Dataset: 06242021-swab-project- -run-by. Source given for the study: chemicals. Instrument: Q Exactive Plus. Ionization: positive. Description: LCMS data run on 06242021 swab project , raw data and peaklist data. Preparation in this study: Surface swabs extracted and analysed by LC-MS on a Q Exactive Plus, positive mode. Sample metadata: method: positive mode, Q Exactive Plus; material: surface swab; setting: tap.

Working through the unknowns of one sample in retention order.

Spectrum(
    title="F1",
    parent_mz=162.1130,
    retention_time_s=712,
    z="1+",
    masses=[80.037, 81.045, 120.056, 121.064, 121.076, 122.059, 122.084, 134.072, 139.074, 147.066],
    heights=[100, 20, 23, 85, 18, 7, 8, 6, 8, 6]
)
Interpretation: Best ion formula, uncertain: C7H16NO3+. This scan alone may not settle the call. Some main peaks are unassigned, so the spectrum may be mixed.

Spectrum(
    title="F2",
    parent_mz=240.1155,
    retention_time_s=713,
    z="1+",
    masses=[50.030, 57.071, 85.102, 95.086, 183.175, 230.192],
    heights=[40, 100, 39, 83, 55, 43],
    assignment=["", "C4H9+", "C6H13+", "C7H11+", "", ""]
)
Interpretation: Best ion formula, uncertain: C13H19ClNO+. Estimated probability 0.59.

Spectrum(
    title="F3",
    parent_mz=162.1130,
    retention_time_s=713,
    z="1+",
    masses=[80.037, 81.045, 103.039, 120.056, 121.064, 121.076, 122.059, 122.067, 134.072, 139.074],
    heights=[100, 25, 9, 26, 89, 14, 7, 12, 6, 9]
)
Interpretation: Best ion formula, uncertain: C7H16NO3+. This scan alone may not settle the call. Some main peaks are unassigned, so the spectrum may be mixed.
